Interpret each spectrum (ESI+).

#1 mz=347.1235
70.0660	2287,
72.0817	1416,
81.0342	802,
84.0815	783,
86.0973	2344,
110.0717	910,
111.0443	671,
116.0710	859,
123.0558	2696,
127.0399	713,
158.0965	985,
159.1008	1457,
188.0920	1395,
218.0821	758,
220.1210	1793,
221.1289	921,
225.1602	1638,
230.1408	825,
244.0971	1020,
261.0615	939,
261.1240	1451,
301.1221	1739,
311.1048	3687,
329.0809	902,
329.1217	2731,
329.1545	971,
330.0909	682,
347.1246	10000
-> Tentative composition C17H19N2O6+. This scan alone may not settle the call. (p = 0.79). RT 421 s.
Annotated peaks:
- 347.1246 = C17H19N2O6+ precursor
- 311.1048 = C17H15N2O4+ (2 H2O lost)
- 261.1240 = C14H17N2O3+ (C3H2O3 lost)
- 244.0971 = C14H14NO3+ (C3H5NO3 lost)
- 220.1210 = C12H16N2O2+•
- 218.0821 = C12H12NO3+ (C5H7NO3 lost)
- 188.0920 = C8H14NO4+ (C9H5NO2 lost)
- 158.0965 = C11H12N+ (C6H7NO6 lost)
- 127.0399 = C6H7O3+
- 123.0558 = C6H7N2O+
- 116.0710 = C5H10NO2+
- 111.0443 = C6H7O2+
- 86.0973 = C5H12N+
- 84.0815 = C5H10N+
- 81.0342 = C5H5O+
- 72.0817 = C4H10N+
- 70.0660 = C4H8N+

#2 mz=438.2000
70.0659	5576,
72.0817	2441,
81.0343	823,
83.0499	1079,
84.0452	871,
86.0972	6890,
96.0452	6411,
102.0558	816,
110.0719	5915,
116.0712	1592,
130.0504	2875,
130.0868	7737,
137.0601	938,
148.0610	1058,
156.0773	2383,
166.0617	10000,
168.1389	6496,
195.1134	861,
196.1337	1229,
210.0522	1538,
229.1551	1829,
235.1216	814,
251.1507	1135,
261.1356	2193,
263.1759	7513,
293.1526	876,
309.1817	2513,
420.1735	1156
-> Low-mass fragments fit 168.1389 C10H18NO+, 156.0773 C6H10N3O2+, 148.0610 C5H10NO4+, 130.0868 C6H12NO2+, 130.0504 C5H8NO3+, 116.0712 C5H10NO2+, 110.0719 C5H8N3+, 102.0558 C4H8NO2+, 96.0452 C5H6NO+, 86.0972 C5H12N+, 84.0452 C4H6NO+, 83.0499 C5H7O+, 81.0343 C5H5O+, 72.0817 C4H10N+, 70.0659 C4H8N+. Possible markers: 110.0719 (histidine immonium), 86.0972 (leucine or isoleucine immonium), 70.0659 (proline immonium). Formula candidates: C22H29N3NaO5+, score 0.09. RT 421 s.

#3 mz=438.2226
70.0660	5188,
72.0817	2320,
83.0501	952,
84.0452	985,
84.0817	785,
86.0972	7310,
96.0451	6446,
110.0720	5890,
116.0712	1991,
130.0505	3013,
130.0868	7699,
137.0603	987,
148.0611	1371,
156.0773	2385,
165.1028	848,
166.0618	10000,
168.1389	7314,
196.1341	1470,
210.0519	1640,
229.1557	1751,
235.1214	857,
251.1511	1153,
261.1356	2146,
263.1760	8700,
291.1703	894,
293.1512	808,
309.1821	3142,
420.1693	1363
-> Mass differences fit C5H7NO3 to 309.1821. Low-mass fragments fit 168.1389 C10H18NO+, 165.1028 C9H13N2O+, 156.0773 C6H10N3O2+, 148.0611 C5H10NO4+, 130.0868 C6H12NO2+, 130.0505 C5H8NO3+, 116.0712 C5H10NO2+, 110.0720 C5H8N3+, 96.0451 C5H6NO+, 86.0972 C5H12N+, 84.0817 C5H10N+, 84.0452 C4H6NO+, 83.0501 C5H7O+, 72.0817 C4H10N+, 70.0660 C4H8N+. Possible markers: 110.0720 (histidine immonium), 86.0972 (leucine or isoleucine immonium), 70.0660 (proline immonium). Formula candidates: C21H32N3O7+, score 0.13. RT 421 s.

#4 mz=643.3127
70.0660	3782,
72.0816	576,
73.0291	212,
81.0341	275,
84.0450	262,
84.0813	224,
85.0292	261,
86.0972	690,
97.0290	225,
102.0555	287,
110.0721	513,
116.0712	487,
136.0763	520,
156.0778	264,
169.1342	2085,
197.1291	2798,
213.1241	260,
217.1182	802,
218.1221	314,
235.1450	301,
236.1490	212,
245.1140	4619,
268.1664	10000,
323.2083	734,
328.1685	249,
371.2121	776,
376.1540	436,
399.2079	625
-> Low-mass fragments fit 169.1342 C9H17N2O+, 136.0763 C8H10NO+, 110.0721 C5H8N3+, 86.0972 C5H12N+, 72.0816 C4H10N+, 70.0660 C4H8N+. Possible markers: 70.0660 (proline immonium). RT 421 s.

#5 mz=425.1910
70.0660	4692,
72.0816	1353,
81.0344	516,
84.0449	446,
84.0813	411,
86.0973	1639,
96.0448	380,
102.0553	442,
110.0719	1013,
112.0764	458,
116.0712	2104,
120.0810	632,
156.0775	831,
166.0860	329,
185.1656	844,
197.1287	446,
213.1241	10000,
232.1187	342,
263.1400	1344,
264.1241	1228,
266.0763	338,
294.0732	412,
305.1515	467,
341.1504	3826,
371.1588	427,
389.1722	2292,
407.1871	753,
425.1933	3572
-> Mass differences fit 2 H2O to 389.1722, C6H10O5 to 263.1400. Low-mass fragments fit 156.0775 C6H10N3O2+, 120.0810 C8H10N+, 116.0712 C5H10NO2+, 110.0719 C5H8N3+, 86.0973 C5H12N+, 81.0344 C5H5O+, 72.0816 C4H10N+, 70.0660 C4H8N+. Possible markers: 86.0973 (leucine or isoleucine immonium), 70.0660 (proline immonium). Formula candidates: C19H26N6NaO4+, score 0.39; C20H29N2O8+, score 0.23. RT 421 s.

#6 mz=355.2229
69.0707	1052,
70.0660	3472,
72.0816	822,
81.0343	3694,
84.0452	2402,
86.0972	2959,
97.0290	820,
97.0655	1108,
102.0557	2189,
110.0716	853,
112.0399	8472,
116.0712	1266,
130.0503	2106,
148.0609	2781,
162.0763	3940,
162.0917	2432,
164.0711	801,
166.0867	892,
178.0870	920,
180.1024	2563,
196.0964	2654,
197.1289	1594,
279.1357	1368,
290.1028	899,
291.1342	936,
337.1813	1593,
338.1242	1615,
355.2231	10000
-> Low-mass fragments fit 130.0503 C5H8NO3+, 116.0712 C5H10NO2+, 112.0399 C5H6NO2+, 110.0716 C5H8N3+, 102.0557 C4H8NO2+, 97.0655 C6H9O+, 97.0290 C5H5O2+, 86.0972 C5H12N+, 84.0452 C4H6NO+, 81.0343 C5H5O+, 72.0816 C4H10N+, 70.0660 C4H8N+, 69.0707 C5H9+. Possible markers: 86.0972 (leucine or isoleucine immonium), 84.0452 (glutamate or glutamine fragment), 70.0660 (proline immonium). Formula candidates: C18H31N2O5+, score 0.43. RT 421 s.

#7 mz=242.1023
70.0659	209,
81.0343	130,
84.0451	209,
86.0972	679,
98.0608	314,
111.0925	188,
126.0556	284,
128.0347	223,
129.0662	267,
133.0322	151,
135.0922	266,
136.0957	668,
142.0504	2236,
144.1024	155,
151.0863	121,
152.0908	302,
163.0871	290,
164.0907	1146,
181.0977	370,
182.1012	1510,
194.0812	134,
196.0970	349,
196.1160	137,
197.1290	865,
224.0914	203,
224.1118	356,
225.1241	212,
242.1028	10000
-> Mass differences fit CH2O2 to 196.0970. Low-mass fragments fit 144.1024 C7H14NO2+, 142.0504 C6H8NO3+, 135.0922 C8H11N2+, 128.0347 C5H6NO3+, 126.0556 C6H8NO2+, 111.0925 C6H11N2+, 98.0608 C5H8NO+, 86.0972 C5H12N+, 84.0451 C4H6NO+, 81.0343 C5H5O+, 70.0659 C4H8N+. Possible markers: 86.0972 (leucine or isoleucine immonium). RT 421 s.

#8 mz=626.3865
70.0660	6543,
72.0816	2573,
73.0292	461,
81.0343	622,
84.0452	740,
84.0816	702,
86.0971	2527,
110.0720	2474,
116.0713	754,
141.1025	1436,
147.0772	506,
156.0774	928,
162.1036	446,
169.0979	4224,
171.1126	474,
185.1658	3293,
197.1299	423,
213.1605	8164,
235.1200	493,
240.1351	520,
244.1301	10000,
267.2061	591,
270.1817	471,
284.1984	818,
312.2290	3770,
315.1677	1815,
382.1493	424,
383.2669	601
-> Tentative composition C29H52N7O8+. (p = 0.52). RT 421 s.
Annotated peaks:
- 382.1493 = C14H20N7O6+
- 315.1677 = C13H23N4O5+
- 312.2290 = C16H30N3O3+
- 284.1984 = C14H26N3O3+
- 270.1817 = C13H24N3O3+
- 244.1301 = C10H18N3O4+
- 240.1351 = C11H18N3O3+
- 235.1200 = C11H15N4O2+
- 213.1605 = C11H21N2O2+
- 197.1299 = C10H17N2O2+
- 185.1658 = C10H21N2O+
- 169.0979 = C8H13N2O2+
- 162.1036 = C9H12N3+
- 156.0774 = C6H10N3O2+
- 147.0772 = C5H11N2O3+
- 141.1025 = C7H13N2O+
- 116.0713 = C5H10NO2+
- 110.0720 = C5H8N3+
- 86.0971 = C5H12N+
- 84.0816 = C5H10N+
- 84.0452 = C4H6NO+
- 81.0343 = C5H5O+
- 73.0292 = C3H5O2+
- 72.0816 = C4H10N+
- 70.0660 = C4H8N+

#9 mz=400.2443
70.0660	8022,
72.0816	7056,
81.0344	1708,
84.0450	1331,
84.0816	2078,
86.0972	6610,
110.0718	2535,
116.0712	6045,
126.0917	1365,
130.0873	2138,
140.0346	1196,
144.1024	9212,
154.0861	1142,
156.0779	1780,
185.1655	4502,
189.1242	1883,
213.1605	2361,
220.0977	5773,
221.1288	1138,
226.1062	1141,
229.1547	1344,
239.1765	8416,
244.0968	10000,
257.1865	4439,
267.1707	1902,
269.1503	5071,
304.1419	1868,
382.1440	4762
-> Tentative composition C19H34N3O6+. (p = 0.56). RT 421 s.
Annotated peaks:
- 304.1419 = C16H20N2O4+•
- 269.1503 = C13H21N2O4+ (C6H13NO2 lost)
- 267.1707 = C14H23N2O3+ (C5H11NO3 lost)
- 257.1865 = C13H25N2O3+ (C6H9NO3 lost)
- 239.1765 = C13H23N2O2+ (C6H11NO4 lost)
- 229.1547 = C11H21N2O3+ (C8H13NO3 lost)
- 221.1288 = C12H17N2O2+ (C7H17NO4 lost)
- 220.0977 = C12H14NO3+ (C7H20N2O3 lost)
- 213.1605 = C11H21N2O2+ (C8H13NO4 lost)
- 189.1242 = C8H17N2O3+
- 185.1655 = C10H21N2O+
- 156.0779 = C6H10N3O2+
- 154.0861 = C8H12NO2+
- 144.1024 = C7H14NO2+
- 140.0346 = C6H6NO3+
- 130.0873 = C6H12NO2+
- 126.0917 = C7H12NO+
- 116.0712 = C5H10NO2+
- 110.0718 = C5H8N3+
- 86.0972 = C5H12N+
- 84.0816 = C5H10N+
- 84.0450 = C4H6NO+
- 81.0344 = C5H5O+
- 72.0816 = C4H10N+
- 70.0660 = C4H8N+

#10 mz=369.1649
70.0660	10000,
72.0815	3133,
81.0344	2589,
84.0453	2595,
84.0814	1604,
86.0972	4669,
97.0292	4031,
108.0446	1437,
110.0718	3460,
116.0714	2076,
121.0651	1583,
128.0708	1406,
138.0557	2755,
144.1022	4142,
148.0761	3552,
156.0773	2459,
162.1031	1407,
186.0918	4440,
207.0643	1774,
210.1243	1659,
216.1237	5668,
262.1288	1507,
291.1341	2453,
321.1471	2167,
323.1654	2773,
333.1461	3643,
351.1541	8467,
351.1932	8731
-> Tentative composition C17H25N2O7+. Another ion of the same compound would help confirm this. (p = 0.51). RT 421 s.
Annotated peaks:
- 333.1461 = C17H21N2O5+ (2 H2O lost)
- 321.1471 = C16H21N2O5+ (CH4O2 lost)
- 291.1341 = C15H19N2O4+ (C2H6O3 lost)
- 262.1288 = C11H20NO6+ (C6H5NO lost)
- 216.1237 = C10H18NO4+ (C7H7NO3 lost)
- 186.0918 = C12H12NO+ (C5H13NO6 lost)
- 148.0761 = C9H10NO+
- 144.1022 = C7H14NO2+
- 138.0557 = C7H8NO2+
- 128.0708 = C6H10NO2+
- 121.0651 = C8H9O+
- 116.0714 = C5H10NO2+
- 108.0446 = C6H6NO+
- 97.0292 = C5H5O2+
- 86.0972 = C5H12N+
- 84.0814 = C5H10N+
- 84.0453 = C4H6NO+
- 81.0344 = C5H5O+
- 72.0815 = C4H10N+
- 70.0660 = C4H8N+

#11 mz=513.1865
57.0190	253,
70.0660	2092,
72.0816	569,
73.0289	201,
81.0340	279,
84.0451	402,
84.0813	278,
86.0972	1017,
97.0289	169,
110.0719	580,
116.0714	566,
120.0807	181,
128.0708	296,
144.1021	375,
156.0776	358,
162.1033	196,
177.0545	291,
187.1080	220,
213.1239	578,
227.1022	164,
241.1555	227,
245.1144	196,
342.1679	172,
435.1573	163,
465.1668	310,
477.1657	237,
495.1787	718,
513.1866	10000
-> Mass differences fit H2O to 495.1787. Low-mass fragments fit 162.1033 C9H12N3+, 156.0776 C6H10N3O2+, 128.0708 C6H10NO2+, 120.0807 C8H10N+, 116.0714 C5H10NO2+, 110.0719 C5H8N3+, 97.0289 C5H5O2+, 86.0972 C5H12N+, 84.0813 C5H10N+, 84.0451 C4H6NO+, 81.0340 C5H5O+, 73.0289 C3H5O2+, 72.0816 C4H10N+, 70.0660 C4H8N+. Possible markers: 110.0719 (histidine immonium), 86.0972 (leucine or isoleucine immonium), 84.0451 (glutamate or glutamine fragment). RT 421 s.

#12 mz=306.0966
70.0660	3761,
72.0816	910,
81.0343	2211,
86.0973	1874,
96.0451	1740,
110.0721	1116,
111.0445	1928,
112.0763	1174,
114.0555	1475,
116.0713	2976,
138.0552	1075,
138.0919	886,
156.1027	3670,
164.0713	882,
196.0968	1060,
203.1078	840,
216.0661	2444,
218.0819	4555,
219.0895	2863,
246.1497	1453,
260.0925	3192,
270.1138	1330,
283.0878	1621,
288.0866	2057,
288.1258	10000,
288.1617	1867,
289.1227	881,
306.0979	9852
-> Ion formula C15H16NO6+; adduct and structure open. (p = 0.99). RT 421 s.
Annotated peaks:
- 306.0979 = C15H16NO6+ precursor
- 260.0925 = C14H14NO4+ (CH2O2 lost)
- 219.0895 = C12H13NO3+•
- 218.0819 = C12H12NO3+ (C3H4O3 lost)
- 216.0661 = C12H10NO3+ (C3H6O3 lost)
- 203.1078 = C13H15O2+ (C2HNO4 lost)
- 164.0713 = C9H10NO2+ (C6H6O4 lost)
- 138.0919 = C8H12NO+ (C7H4O5 lost)
- 138.0552 = C7H8NO2+ (C8H8O4 lost)
- 116.0713 = C5H10NO2+ (C10H6O4 lost)
- 114.0555 = C5H8NO2+ (C10H8O4 lost)
- 112.0763 = C6H10NO+ (C9H6O5 lost)
- 111.0445 = C6H7O2+ (C9H9NO4 lost)
- 96.0451 = C5H6NO+
- 81.0343 = C5H5O+
- 72.0816 = C4H10N+
- 70.0660 = C4H8N+

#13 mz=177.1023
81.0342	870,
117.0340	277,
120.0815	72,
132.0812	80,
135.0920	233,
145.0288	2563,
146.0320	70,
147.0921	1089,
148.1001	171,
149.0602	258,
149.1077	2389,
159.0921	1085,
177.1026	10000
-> C10H13N2O+; most likely C10H12N2O as [M+H]+. No structure assigned. (p = 0.74). RT 422 s.
Annotated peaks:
- 177.1026 = C10H13N2O+ precursor
- 159.0921 = C10H11N2+ (H2O lost)
- 149.1077 = C9H13N2+ (CO lost)
- 147.0921 = C9H11N2+ (CH2O lost)
- 135.0920 = C8H11N2+ (C2H2O lost)
- 117.0340 = C8H5O+ (C2H8N2 lost)
- 81.0342 = C5H5O+ (C5H8N2 lost)

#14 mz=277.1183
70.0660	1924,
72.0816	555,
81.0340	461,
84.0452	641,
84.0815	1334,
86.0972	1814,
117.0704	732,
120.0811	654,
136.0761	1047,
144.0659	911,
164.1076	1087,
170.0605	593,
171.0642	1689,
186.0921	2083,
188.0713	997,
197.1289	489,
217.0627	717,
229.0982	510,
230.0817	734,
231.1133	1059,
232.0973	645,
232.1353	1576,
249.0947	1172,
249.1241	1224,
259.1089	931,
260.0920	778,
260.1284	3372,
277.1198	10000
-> C14H17N2O4+; most likely C14H16N2O4 as [M+H]+. No structure assigned. (p = 0.78). RT 422 s.
Annotated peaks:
- 277.1198 = C14H17N2O4+ precursor
- 260.0920 = C14H14NO4+ (NH3 lost)
- 259.1089 = C14H15N2O3+ (H2O lost)
- 249.1241 = C13H17N2O3+ (CO lost)
- 232.0973 = C13H14NO3+ (CH3NO lost)
- 231.1133 = C13H15N2O2+ (CH2O2 lost)
- 230.0817 = C13H12NO3+ (CH5NO lost)
- 229.0982 = C13H13N2O2+ (CH4O2 lost)
- 217.0627 = C11H9N2O3+ (C3H8O lost)
- 188.0713 = C11H10NO2+ (C3H7NO2 lost)
- 186.0921 = C12H12NO+ (C2H5NO3 lost)
- 170.0605 = C11H8NO+ (C3H9NO3 lost)
- 164.1076 = C10H14NO+ (C4H3NO3 lost)
- 144.0659 = C6H10NO3+ (C8H7NO lost)
- 136.0761 = C8H10NO+ (C6H7NO3 lost)
- 120.0811 = C8H10N+ (C6H7NO4 lost)
- 117.0704 = C9H9+ (C5H8N2O4 lost)
- 86.0972 = C5H12N+ (C9H5NO4 lost)
- 84.0815 = C5H10N+ (C9H7NO4 lost)
- 84.0452 = C4H6NO+ (C10H11NO3 lost)
- 81.0340 = C5H5O+ (C9H12N2O3 lost)
- 72.0816 = C4H10N+
- 70.0660 = C4H8N+

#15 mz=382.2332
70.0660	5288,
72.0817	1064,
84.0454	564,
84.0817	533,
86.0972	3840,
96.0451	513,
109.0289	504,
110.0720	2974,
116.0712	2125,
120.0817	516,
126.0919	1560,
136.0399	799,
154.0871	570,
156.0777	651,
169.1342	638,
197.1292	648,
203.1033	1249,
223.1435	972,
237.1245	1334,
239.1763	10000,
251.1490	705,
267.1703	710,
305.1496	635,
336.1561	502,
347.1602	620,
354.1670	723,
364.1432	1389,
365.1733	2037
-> Tentative composition C19H32N3O5+. (p = 0.56). RT 422 s.
Annotated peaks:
- 239.1763 = C13H23N2O2+ (C6H9NO3 lost)
- 237.1245 = C12H17N2O3+ (C7H15NO2 lost)
- 203.1033 = C8H15N2O4+ (C11H17NO lost)
- 197.1292 = C10H17N2O2+ (C9H15NO3 lost)
- 169.1342 = C9H17N2O+
- 156.0777 = C6H10N3O2+
- 154.0871 = C8H12NO2+
- 136.0399 = C7H6NO2+
- 126.0919 = C7H12NO+
- 120.0817 = C8H10N+
- 116.0712 = C5H10NO2+
- 110.0720 = C5H8N3+
- 109.0289 = C6H5O2+
- 96.0451 = C5H6NO+
- 86.0972 = C5H12N+
- 84.0817 = C5H10N+
- 84.0454 = C4H6NO+
- 72.0817 = C4H10N+
- 70.0660 = C4H8N+

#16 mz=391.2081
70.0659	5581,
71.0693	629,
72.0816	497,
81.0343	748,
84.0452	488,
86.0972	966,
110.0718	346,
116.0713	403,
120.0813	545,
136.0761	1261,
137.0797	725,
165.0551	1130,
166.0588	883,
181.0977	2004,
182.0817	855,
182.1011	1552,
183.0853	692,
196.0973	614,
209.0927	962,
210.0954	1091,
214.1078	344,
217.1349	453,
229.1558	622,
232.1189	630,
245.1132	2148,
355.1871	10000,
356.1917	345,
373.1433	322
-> Low-mass fragments fit 136.0761 C8H10NO+, 120.0813 C8H10N+, 86.0972 C5H12N+, 81.0343 C5H5O+, 70.0659 C4H8N+. Possible markers: 70.0659 (proline immonium). Formula candidates: C17H31N2O8+, score 0.23. RT 422 s.

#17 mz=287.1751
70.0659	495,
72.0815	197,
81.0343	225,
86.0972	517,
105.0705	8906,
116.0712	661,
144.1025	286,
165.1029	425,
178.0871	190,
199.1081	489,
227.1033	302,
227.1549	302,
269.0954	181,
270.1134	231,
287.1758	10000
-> Tentative composition C17H23N2O2+. (p = 0.65). RT 422 s.
Annotated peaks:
- 287.1758 = C17H23N2O2+ precursor
- 165.1029 = C9H13N2O+ (C8H10O lost)
- 116.0712 = C5H10NO2+ (C12H13N lost)
- 105.0705 = C8H9+ (C9H14N2O2 lost)
- 86.0972 = C5H12N+
- 70.0659 = C4H8N+

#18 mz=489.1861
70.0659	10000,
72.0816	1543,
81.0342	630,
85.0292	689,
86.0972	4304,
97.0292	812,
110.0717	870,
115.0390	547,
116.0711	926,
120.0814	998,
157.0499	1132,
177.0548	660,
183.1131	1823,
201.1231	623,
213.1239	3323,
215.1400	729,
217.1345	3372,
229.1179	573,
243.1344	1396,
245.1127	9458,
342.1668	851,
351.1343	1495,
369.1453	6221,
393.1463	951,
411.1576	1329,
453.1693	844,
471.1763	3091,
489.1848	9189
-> Low-mass fragments fit 120.0814 C8H10N+, 116.0711 C5H10NO2+, 115.0390 C5H7O3+, 110.0717 C5H8N3+, 97.0292 C5H5O2+, 86.0972 C5H12N+, 85.0292 C4H5O2+, 81.0342 C5H5O+, 72.0816 C4H10N+, 70.0659 C4H8N+. Possible markers: 86.0972 (leucine or isoleucine immonium), 70.0659 (proline immonium). RT 422 s.

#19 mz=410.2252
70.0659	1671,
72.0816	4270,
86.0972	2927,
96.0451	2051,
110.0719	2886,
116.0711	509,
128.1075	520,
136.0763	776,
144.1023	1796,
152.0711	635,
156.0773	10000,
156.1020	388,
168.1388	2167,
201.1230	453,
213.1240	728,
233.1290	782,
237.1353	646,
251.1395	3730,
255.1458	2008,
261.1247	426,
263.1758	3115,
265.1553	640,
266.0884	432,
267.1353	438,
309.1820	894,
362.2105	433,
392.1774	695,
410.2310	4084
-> Low-mass fragments fit 168.1388 C10H18NO+, 156.0773 C6H10N3O2+, 152.0711 C8H10NO2+, 144.1023 C7H14NO2+, 136.0763 C8H10NO+, 128.1075 C7H14NO+, 116.0711 C5H10NO2+, 110.0719 C5H8N3+, 96.0451 C5H6NO+, 86.0972 C5H12N+, 72.0816 C4H10N+, 70.0659 C4H8N+. Possible markers: 110.0719 (histidine immonium), 86.0972 (leucine or isoleucine immonium), 70.0659 (proline immonium). RT 422 s.

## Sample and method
Source given for the study: cereal vinegar sediment (food)
Mass spectrometer: Q Exactive HF-X
Preparation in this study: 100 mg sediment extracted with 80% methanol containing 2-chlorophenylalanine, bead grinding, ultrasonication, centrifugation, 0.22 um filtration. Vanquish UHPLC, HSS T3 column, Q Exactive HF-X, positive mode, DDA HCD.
Material: cereal vinegar sediment
Method: positive mode, HSS T3, Q Exactive HF-X
Extract: 80% methanol
Dataset: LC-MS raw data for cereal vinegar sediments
